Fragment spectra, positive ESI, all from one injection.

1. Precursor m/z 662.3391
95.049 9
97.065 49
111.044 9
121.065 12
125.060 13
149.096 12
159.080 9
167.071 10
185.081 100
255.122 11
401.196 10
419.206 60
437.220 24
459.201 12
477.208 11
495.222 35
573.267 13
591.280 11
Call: By mass alone: 149.096 C10H13O+, 125.060 C7H9O2+, 121.065 C8H9O+, 111.044 C6H7O2+. No confident formula. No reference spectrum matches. It comes off at 330 s.

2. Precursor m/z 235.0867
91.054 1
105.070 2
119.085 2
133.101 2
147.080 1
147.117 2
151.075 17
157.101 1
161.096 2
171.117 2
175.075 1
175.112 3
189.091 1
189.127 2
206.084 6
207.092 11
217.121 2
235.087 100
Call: C15H11N2O+; most likely C15H10N2O as [M+H]+. No structure assigned. It comes off at 333 s.

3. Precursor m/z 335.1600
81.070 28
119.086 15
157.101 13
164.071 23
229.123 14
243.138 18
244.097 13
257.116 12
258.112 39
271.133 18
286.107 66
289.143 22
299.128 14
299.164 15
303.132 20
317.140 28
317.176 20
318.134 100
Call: Mass differences fit NH3 to 318.134, C3H9NO2 to 244.097. Ranked ion formulas (unconfirmed): C17H23N2O5+ (score 0.87, explains 77%). Assuming C17H23N2O5+: main product ions: 318.134 C17H20NO5+, 286.107 C16H16NO4+, 258.112 C15H16NO3+, 257.116 C16H17O3+, 244.097 C14H14NO3+, 243.138 C16H19O2+, 229.123 C15H17O2+, 164.071 C9H10NO2+, 157.101 C12H13+, 119.086 C9H11+, 81.070 C6H9+. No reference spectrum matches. It comes off at 338 s.

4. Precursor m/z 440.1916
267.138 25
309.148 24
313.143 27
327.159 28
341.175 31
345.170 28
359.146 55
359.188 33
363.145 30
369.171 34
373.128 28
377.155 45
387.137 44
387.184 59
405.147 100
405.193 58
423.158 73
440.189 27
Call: No confident formula. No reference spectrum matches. It comes off at 344 s.

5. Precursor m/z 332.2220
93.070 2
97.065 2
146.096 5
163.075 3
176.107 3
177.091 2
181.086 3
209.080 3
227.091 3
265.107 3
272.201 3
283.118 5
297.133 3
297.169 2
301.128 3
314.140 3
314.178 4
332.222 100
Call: Ion formula probably C20H30NO3+. It comes off at 344 s.
Peak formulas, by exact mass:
- 93.070: C7H9+
- 97.065: C6H9O+
- 146.096: C10H12N+
- 163.075: C10H11O2+
- 176.107: C11H14NO+
- 177.091: C11H13O2+
- 181.086: C10H13O3+
- 272.201: C18H26NO+ loss of C2H4O2
- 332.222: precursor

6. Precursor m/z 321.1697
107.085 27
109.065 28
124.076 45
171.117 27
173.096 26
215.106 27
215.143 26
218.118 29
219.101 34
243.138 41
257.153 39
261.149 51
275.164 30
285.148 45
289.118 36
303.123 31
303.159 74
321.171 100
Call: C18H25O5+; most likely C18H24O5 as [M+H]+. No structure assigned. It comes off at 345 s.
Peak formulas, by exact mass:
- 107.085: C8H11+
- 109.065: C7H9O+
- 171.117: C13H15+
- 173.096: C12H13O+
- 215.106: C14H15O2+
- 215.143: C15H19O+
- 219.101: C13H15O3+
- 243.138: C16H19O2+ loss of C2H6O3
- 257.153: C17H21O2+ loss of CH2O2 + H2O
- 261.149: C16H21O3+ loss of C2H4O2
- 275.164: C17H23O3+ loss of CH2O2
- 285.148: C18H21O3+ loss of 2 H2O
- 303.159: C18H23O4+ loss of H2O
- 321.171: precursor

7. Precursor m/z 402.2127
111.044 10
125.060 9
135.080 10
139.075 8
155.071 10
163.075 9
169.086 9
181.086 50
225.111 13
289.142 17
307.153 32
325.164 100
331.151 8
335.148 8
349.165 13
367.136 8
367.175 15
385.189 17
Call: Mass differences fit H2O + NH3 to 367.175. Ranked ion formulas (unconfirmed): C19H32NO8+ (score 0.90, explains 83%). The first would be C19H28O8 as [M+NH4]+. Assuming C19H32NO8+: peaks explained: 367.175 C19H27O7+, 349.165 C19H25O6+, 335.148 C18H23O6+, 325.164 C17H25O6+, 307.153 C17H23O5+, 289.142 C17H21O4+, 181.086 C10H13O3+, 169.086 C9H13O3+, 163.075 C10H11O2+, 155.071 C8H11O3+, 139.075 C8H11O2+, 125.060 C7H9O2+, 111.044 C6H7O2+. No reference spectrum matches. It comes off at 346 s.

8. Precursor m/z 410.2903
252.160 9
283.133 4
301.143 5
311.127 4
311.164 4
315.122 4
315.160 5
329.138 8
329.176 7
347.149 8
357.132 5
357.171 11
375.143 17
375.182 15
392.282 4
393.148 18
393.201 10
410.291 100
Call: No confident formula. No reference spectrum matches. It comes off at 348 s.

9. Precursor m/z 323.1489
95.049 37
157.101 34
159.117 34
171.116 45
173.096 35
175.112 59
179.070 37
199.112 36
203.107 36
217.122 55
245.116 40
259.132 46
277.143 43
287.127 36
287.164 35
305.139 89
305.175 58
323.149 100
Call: C17H23O6+; most likely C17H22O6 as [M+H]+. No structure assigned. It comes off at 353 s.
Peak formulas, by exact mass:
- 95.049: C6H7O+
- 157.101: C12H13+
- 159.117: C12H15+
- 171.116: C13H15+
- 173.096: C12H13O+
- 175.112: C12H15O+
- 179.070: C10H11O3+
- 199.112: C14H15O+
- 203.107: C13H15O2+
- 217.122: C14H17O2+
- 259.132: C16H19O3+ loss of CH2O2 + H2O
- 277.143: C16H21O4+ loss of CH2O2
- 287.127: C17H19O4+ loss of 2 H2O
- 305.139: C17H21O5+ loss of H2O
- 323.149: precursor

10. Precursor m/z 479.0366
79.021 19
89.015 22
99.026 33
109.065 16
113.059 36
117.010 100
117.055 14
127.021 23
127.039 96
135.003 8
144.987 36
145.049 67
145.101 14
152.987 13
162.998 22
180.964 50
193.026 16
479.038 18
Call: By mass alone: 127.039 C6H7O3+, 117.055 C5H9O3+, 109.065 C7H9O+. No confident formula. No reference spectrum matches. It comes off at 353 s.

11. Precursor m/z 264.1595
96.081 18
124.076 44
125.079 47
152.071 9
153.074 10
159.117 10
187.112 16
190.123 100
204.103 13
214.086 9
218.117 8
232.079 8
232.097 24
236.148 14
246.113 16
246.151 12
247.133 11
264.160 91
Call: C15H22NO3+; most likely C15H21NO3 as [M+H]+. No structure assigned. It comes off at 358 s.
Peak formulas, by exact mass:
- 96.081: C6H10N+
- 124.076: C7H10NO+
- 152.071: C8H10NO2+
- 159.117: C12H15+
- 187.112: C13H15O+ loss of C2H7NO2
- 190.123: C12H16NO+ loss of C3H6O2
- 204.103: C12H14NO2+ loss of C3H8O
- 218.117: C13H16NO2+ loss of C2H6O
- 247.133: C15H19O3+ loss of NH3
- 264.160: precursor

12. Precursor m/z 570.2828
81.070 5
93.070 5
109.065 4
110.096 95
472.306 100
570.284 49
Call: Mass differences fit H3PO4 to 472.306. Ranked ion formulas (unconfirmed): C28H45NO9P+ (score 0.50, explains 96%). The first would be C28H44NO9P as [M+H]+. Assuming C28H45NO9P+: assigned ions: 472.306 C28H42NO5+, 110.096 C7H12N+, 109.065 C7H9O+, 93.070 C7H9+, 81.070 C6H9+. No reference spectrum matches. It comes off at 359 s.

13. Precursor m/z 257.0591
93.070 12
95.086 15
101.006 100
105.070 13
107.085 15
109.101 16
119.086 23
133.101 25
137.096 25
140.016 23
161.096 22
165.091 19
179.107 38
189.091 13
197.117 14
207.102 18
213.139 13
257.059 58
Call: By mass alone: 137.096 C9H13O+, 119.086 C9H11+, 109.101 C8H13+, 107.085 C8H11+, 105.070 C8H9+, 95.086 C7H11+, 93.070 C7H9+. No confident formula. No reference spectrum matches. It comes off at 362 s.

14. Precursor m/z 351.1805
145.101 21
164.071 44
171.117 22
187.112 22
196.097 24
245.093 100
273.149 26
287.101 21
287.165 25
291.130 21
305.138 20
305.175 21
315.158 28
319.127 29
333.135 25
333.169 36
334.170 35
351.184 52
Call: Mass differences fit H2O to 333.169, 2 H2O to 315.158, CH2O2 + H2O to 287.165, C6H12O6 to 171.117. By mass alone: 171.117 C13H15+. No confident formula. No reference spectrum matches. It comes off at 365 s.

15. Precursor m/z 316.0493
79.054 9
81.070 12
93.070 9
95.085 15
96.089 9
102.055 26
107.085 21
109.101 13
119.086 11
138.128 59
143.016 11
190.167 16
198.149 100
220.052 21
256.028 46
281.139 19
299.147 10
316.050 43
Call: Mass differences fit C2H4O2 to 256.028. By mass alone: 119.086 C9H11+, 109.101 C8H13+, 107.085 C8H11+, 102.055 C4H8NO2+, 95.085 C7H11+, 93.070 C7H9+, 81.070 C6H9+, 79.054 C6H7+. No confident formula. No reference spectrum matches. It comes off at 365 s.

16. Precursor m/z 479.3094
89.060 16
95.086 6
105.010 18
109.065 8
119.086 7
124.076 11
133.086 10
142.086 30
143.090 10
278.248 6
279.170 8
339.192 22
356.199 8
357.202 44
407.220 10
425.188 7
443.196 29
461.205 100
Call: By mass alone: 142.086 C7H12NO2+, 119.086 C9H11+, 109.065 C7H9O+, 95.086 C7H11+, 89.060 C4H9O2+. Commonly read as 89.060 (polyethylene glycol unit), though other structures fit. No confident formula. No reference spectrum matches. It comes off at 370 s.

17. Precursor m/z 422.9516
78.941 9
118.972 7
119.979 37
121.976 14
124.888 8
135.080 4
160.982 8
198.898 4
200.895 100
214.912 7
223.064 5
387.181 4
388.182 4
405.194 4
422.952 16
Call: Likely inorganic or metal-containing ion. It comes off at 371 s.

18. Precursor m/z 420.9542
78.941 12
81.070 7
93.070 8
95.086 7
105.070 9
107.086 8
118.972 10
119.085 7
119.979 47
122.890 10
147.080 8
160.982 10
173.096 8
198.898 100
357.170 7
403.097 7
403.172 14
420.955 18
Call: By mass alone: 119.085 C9H11+, 107.086 C8H11+, 105.070 C8H9+, 95.086 C7H11+, 93.070 C7H9+, 81.070 C6H9+. No confident formula. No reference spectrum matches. It comes off at 371 s.

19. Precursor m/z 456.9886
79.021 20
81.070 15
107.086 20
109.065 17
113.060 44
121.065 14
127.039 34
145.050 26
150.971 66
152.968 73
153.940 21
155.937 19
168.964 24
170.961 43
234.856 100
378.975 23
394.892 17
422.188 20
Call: By mass alone: 127.039 C6H7O3+, 121.065 C8H9O+, 113.060 C6H9O2+, 109.065 C7H9O+, 107.086 C8H11+, 81.070 C6H9+. No confident formula. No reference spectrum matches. It comes off at 373 s.

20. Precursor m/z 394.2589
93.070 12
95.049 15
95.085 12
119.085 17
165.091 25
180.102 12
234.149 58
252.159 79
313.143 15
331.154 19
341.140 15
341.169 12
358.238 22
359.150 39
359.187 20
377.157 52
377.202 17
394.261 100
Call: Ion formula probably C22H36NO5+. It comes off at 373 s.
Peak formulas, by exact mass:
- 93.070: C7H9+
- 95.049: C6H7O+
- 95.085: C7H11+
- 119.085: C9H11+
- 165.091: C10H13O2+
- 180.102: C10H14NO2+
- 234.149: C14H20NO2+
- 252.159: C14H22NO3+
- 358.238: C22H32NO3+ loss of 2 H2O
- 394.261: precursor

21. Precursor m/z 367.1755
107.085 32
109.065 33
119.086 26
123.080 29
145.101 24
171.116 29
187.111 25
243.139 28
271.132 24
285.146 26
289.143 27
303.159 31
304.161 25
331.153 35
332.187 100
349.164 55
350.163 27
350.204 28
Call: Mass differences fit H2O to 349.164, 2 H2O to 331.153, CH2O2 + H2O to 303.159, C6H12O6 to 187.111. By mass alone: 171.116 C13H15+, 119.086 C9H11+, 109.065 C7H9O+, 107.085 C8H11+. No confident formula. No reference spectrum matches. It comes off at 376 s.

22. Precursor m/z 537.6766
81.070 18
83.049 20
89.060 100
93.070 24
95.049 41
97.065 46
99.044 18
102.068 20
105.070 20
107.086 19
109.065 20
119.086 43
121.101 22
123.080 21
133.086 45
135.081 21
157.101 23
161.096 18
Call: By mass alone: 157.101 C12H13+, 123.080 C8H11O+, 119.086 C9H11+, 109.065 C7H9O+, 107.086 C8H11+, 105.070 C8H9+, 99.044 C5H7O2+, 97.065 C6H9O+, 95.049 C6H7O+, 93.070 C7H9+, 89.060 C4H9O2+, 83.049 C5H7O+, 81.070 C6H9+. Commonly read as 89.060 (polyethylene glycol unit), though other structures fit. No confident formula. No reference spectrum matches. It comes off at 381 s.

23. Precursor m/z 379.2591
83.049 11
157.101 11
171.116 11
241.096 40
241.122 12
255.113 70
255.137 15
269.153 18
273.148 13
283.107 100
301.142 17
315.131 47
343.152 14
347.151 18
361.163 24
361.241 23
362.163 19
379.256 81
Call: By mass alone: 171.116 C13H15+, 157.101 C12H13+, 83.049 C5H7O+. No confident formula. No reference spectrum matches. It comes off at 382 s.

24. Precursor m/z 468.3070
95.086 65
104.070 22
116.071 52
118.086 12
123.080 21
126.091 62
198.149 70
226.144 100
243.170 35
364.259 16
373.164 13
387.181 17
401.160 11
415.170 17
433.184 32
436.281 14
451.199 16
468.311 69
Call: Mass differences fit CH4O to 436.281. By mass alone: 126.091 C7H12NO+, 123.080 C8H11O+, 118.086 C5H12NO2+, 116.071 C5H10NO2+, 104.070 C4H10NO2+, 95.086 C7H11+. Ranked ion formulas (unconfirmed): C24H42N3O6+ (score 0.29, explains 69%). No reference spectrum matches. It comes off at 385 s.

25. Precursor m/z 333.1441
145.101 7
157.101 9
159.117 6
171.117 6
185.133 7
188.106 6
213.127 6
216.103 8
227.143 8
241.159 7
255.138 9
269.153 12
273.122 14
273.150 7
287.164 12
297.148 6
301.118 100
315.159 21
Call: Mass differences fit CH4O to 301.118, C2H4O2 to 273.122. By mass alone: 171.117 C13H15+, 159.117 C12H15+, 157.101 C12H13+. Ranked ion formulas (unconfirmed): C17H21N2O5+ (score 0.15, explains 69%). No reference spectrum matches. It comes off at 385 s.

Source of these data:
Source given for the study: environmental samples
Acquired on: Q Exactive
Sample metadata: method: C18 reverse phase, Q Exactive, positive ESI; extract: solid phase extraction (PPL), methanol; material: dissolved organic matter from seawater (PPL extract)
Project: Lab ETNP 2017 and 2018
Keywords: DOM, marine metabolomes
